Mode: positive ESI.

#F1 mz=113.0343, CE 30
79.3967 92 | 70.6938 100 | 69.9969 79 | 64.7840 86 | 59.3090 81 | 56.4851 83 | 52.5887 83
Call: Tentative composition C4H5N2O2+. A better scan would help confirm this. Some main peaks are unassigned, so the spectrum may be mixed. The spectrum may be mixed. Eluted at 2.5 min.

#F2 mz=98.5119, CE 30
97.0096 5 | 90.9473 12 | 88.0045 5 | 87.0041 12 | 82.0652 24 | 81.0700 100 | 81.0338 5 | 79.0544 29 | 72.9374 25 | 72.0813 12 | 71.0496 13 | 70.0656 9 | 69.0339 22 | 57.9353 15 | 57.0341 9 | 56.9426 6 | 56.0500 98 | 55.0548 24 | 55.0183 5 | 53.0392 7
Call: Formula: undetermined. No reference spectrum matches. Eluted at 2.5 min.

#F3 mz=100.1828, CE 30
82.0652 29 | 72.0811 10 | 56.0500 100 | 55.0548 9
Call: Formula: undetermined. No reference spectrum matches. The spectrum may be mixed. Eluted at 2.5 min.

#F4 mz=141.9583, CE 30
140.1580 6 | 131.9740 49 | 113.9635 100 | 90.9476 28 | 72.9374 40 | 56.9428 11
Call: Likely inorganic or metal-containing ion. Estimated probability 0.80. Eluted at 2.5 min.

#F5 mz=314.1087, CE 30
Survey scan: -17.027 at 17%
314.1084 5 = C11H16N5O6+ precursor | 168.0513 100 = C5H6N5O2+ | 140.0565 5
Call: [M+H]+ of C11H15N5O6; a weak lead is COC1C(O)C(CO)OC1n1c(=O)[nH]c2c(=O)[nH]c(N)nc21 or something close to it. Class: Purine nucleosides. A better scan would help confirm this. Estimated probability 0.50. Eluted at 2.5 min.
Structure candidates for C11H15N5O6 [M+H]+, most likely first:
CC1(O)C(O)C(CO)OC1n1c(=O)[nH]c2c(=O)[nH]c(N)nc21 9%
COC1C(O)C(CO)OC1n1c(=O)[nH]c2c(=O)[nH]c(N)nc21 3%
COCC1OC(n2c(=O)[nH]c3c(=O)[nH]c(N)nc32)C(O)C1O 3%
not listed 85%

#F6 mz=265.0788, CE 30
265.0786 39 = C10H14N2NaO5+ precursor | 247.2415 5 | 243.0273 4 | 238.0148 8 | 176.0146 10 | 166.0859 63 = C9H12NO2+ | 150.0768 14 = C5H12NO4+ | 149.0320 33 = C5H6N2NaO2+ | 120.0805 100 = C8H10N+ | 100.0755 20 = C5H10NO+ | 95.0851 4 | 67.0543 4 | 55.8992 4
Call: [M+Na]+ of C10H14N2O5, probably Thymidine, Cc1cn(C2CC(O)C(CO)O2)c(=O)[nH]c1=O. Class: Pyrimidine nucleosides. Estimated probability 0.79. The spectrum may be mixed. Eluted at 2.6 min.
Structure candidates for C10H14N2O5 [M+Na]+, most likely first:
Thymidine, Cc1cn(C2CC(O)C(CO)O2)c(=O)[nH]c1=O 79%
not listed 21%

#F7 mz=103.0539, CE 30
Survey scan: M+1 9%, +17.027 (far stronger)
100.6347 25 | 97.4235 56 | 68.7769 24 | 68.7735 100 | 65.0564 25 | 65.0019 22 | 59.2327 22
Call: Composition C8H7+; not identified further. Possibly formed in the source. Some main peaks are unassigned, so the spectrum may be mixed. Eluted at 2.6 min.

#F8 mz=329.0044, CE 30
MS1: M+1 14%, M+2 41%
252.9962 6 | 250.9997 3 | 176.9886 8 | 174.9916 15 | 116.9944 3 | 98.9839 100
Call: Tentative composition C9H19Cl3O4P+. What was isolated is the M+2 isotope of that ion. Estimated probability 0.78. Eluted at 2.6 min.

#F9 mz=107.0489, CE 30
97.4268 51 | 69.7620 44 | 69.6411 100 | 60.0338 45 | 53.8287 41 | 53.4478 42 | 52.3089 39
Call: Tentative composition C7H7O+. Possibly formed in the source. Some main peaks are unassigned, so the spectrum may be mixed. Eluted at 2.6 min.

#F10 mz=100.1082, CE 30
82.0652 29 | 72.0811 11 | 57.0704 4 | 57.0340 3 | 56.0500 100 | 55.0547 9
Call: Formula: undetermined. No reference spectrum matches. The spectrum may be mixed. Eluted at 2.6 min.

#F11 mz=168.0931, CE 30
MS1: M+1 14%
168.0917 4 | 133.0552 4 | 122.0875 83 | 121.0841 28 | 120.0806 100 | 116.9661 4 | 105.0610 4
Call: Composition C9H12NO2+; not identified further. What was isolated is the M+2 isotope of that ion. Eluted at 2.6 min.

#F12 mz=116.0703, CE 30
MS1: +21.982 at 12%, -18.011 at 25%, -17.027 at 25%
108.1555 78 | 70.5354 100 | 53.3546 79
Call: Tentative composition C5H10NO2+. A better scan would help confirm this. Some main peaks are unassigned, so the spectrum may be mixed. Eluted at 2.6 min.

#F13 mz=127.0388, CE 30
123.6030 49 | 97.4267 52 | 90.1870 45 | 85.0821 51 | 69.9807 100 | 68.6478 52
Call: Tentative composition C6H7O3+. A better scan would help confirm this. Some main peaks are unassigned, so the spectrum may be mixed. The spectrum may be mixed. Eluted at 2.6 min.

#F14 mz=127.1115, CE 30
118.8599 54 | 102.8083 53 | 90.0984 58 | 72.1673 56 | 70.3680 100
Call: Tentative composition C8H15O+. A better scan would help confirm this. Some main peaks are unassigned, so the spectrum may be mixed. The spectrum may be mixed. Eluted at 2.6 min.

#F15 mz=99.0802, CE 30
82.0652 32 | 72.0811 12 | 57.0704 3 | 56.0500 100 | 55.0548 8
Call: By mass alone: 56.0500 C3H6N+, 55.0548 C4H7+. Formula: undetermined. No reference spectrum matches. The spectrum may be mixed. Eluted at 2.6 min.

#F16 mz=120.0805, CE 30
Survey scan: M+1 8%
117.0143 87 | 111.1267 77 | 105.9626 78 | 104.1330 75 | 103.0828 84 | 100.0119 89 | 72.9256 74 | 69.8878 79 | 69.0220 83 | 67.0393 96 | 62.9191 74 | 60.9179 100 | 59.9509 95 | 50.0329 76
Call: Composition C8H10N+; not identified further. Possibly formed in the source. Some main peaks are unassigned, so the spectrum may be mixed. Eluted at 2.6 min.

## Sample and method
Mass spectrometer: Thermo Scientific Q Exactive Plus
